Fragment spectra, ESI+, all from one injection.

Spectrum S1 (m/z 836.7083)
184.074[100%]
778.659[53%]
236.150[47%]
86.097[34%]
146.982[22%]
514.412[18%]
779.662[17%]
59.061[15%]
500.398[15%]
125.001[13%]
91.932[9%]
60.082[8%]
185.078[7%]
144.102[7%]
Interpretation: Fragments with one fitting formula: 86.097 C5H12N+, 60.082 C3H10N+, 59.061 C2H7N2+. Retention time: 824 s.

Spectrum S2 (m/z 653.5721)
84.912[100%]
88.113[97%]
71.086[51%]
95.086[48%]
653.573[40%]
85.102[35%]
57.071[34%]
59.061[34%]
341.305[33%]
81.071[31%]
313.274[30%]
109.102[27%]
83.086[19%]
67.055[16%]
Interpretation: Ion formula probably C40H77O6+. Retention time: 835 s.
Annotated peaks: 653.573 precursor; 341.305 C21H41O3+; 313.274 C19H37O3+; 109.102 C8H13+; 95.086 C7H11+; 85.102 C6H13+; 83.086 C6H11+; 81.071 C6H9+; 71.086 C5H11+; 67.055 C5H7+; 57.071 C4H9+

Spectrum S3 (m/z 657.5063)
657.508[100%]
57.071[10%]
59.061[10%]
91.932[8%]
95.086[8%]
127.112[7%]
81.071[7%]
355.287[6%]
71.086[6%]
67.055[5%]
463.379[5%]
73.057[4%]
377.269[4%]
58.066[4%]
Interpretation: C39H70NaO6+; most likely C39H70O6 as [M+Na]+. No structure assigned. Likely class: Glycerolipids. Retention time: 821 s.
Annotated peaks: 657.508 precursor; 355.287 C21H39O4+; 127.112 C8H15O+; 95.086 C7H11+; 81.071 C6H9+; 71.086 C5H11+; 67.055 C5H7+; 57.071 C4H9+

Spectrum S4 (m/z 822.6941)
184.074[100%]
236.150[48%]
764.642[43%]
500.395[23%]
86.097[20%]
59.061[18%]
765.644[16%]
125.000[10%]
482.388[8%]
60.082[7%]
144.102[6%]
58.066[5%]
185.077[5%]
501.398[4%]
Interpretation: Fragments with one fitting formula: 86.097 C5H12N+, 60.082 C3H10N+, 59.061 C2H7N2+, 58.066 C3H8N+. Retention time: 821 s.

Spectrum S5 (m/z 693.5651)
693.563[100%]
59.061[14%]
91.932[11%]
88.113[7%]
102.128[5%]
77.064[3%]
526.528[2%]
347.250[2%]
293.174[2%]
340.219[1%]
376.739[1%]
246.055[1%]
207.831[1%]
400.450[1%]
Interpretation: Composition C40H78NaO7+; not identified further. Another ion of the same compound would help confirm this. Retention time: 830 s.

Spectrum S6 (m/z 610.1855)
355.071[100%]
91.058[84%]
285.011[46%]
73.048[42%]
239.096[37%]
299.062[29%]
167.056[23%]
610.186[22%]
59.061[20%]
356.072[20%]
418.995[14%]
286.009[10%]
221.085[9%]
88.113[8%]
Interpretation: Likely siloxane background ion. Retention time: 824 s.

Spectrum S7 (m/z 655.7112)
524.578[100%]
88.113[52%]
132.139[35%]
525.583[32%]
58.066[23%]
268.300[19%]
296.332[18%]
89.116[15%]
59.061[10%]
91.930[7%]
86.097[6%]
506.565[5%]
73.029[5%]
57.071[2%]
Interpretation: Fragments with one fitting formula: 132.139 C7H18NO+, 88.113 C5H14N+, 86.097 C5H12N+, 59.061 C2H7N2+, 58.066 C3H8N+. Retention time: 831 s.

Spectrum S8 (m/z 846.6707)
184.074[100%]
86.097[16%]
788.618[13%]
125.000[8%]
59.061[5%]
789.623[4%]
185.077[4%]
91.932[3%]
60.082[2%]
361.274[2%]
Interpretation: Fragments with one fitting formula: 86.097 C5H12N+, 59.061 C2H7N2+. Retention time: 823 s.

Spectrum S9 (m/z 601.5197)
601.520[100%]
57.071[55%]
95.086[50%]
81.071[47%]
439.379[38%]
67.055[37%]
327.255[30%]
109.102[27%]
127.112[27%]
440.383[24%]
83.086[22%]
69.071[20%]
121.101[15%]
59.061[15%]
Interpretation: Ranked ion formulas (unconfirmed): C34H69N2O6+ 0.08. Fragments with one fitting formula: 109.102 C8H13+, 95.086 C7H11+, 83.086 C6H11+, 81.071 C6H9+, 69.071 C5H9+, 67.055 C5H7+, 59.061 C2H7N2+, 57.071 C4H9+. Retention time: 819 s.

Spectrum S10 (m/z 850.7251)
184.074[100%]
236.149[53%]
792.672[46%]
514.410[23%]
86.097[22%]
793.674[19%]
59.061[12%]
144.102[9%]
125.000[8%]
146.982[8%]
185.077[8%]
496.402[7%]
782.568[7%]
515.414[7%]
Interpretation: Fragments with one fitting formula: 86.097 C5H12N+, 59.061 C2H7N2+. Retention time: 825 s.

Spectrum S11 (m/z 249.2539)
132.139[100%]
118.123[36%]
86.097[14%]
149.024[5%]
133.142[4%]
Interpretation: Fragments with one fitting formula: 132.139 C7H18NO+, 118.123 C6H16NO+. Retention time: 825 s.

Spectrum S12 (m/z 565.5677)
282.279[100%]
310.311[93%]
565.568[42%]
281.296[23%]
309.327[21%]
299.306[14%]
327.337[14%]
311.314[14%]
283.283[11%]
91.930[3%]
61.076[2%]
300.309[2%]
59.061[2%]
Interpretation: Likely N-[2-(hexadecanoylamino)ethyl]octadecanamide, CCCCCCCCCCCCCCCCCC(=O)NCCNC(=O)CCCCCCCCCCCCCCC or a close isomer (C36H72N2O2, [M+H]+). Retention time: 826 s.
Structure candidates for C36H72N2O2 [M+H]+, most likely first: N-[2-(hexadecanoylamino)ethyl]octadecanamide, CCCCCCCCCCCCCCCCCC(=O)NCCNC(=O)CCCCCCCCCCCCCCC, p=0.73; none of these, p=0.27
Annotated peaks: 565.568 precursor; 327.337 C20H43N2O+; 310.311 C20H40NO+; 309.327 C20H41N2+; 299.306 C18H39N2O+; 282.279 C18H36NO+; 281.296 C18H37N2+

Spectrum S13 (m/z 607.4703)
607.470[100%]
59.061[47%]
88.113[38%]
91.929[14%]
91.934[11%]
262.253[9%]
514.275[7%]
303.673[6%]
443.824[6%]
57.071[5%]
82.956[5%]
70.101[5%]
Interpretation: Ion formula probably C35H68KO5+. Another ion of the same compound would help confirm this. Some main peaks are unassigned, so the spectrum may be mixed. Retention time: 835 s.

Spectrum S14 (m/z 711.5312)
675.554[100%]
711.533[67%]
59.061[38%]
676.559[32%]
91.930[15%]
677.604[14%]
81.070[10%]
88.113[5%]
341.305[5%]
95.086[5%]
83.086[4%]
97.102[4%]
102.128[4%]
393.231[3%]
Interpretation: Precursor loses HCl to 675.554. Fragments with one fitting formula: 88.113 C5H14N+, 81.070 C6H9+, 59.061 C2H7N2+. Retention time: 826 s.

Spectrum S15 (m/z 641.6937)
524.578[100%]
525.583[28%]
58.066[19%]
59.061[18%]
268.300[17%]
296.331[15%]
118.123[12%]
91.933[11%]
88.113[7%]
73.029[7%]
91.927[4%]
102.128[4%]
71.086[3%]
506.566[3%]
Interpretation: Fragments with one fitting formula: 118.123 C6H16NO+, 88.113 C5H14N+, 73.029 C3H5O2+, 59.061 C2H7N2+, 58.066 C3H8N+. Retention time: 831 s.

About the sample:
Species: Homo sapiens
MS platform: Q-Exactive
Preparation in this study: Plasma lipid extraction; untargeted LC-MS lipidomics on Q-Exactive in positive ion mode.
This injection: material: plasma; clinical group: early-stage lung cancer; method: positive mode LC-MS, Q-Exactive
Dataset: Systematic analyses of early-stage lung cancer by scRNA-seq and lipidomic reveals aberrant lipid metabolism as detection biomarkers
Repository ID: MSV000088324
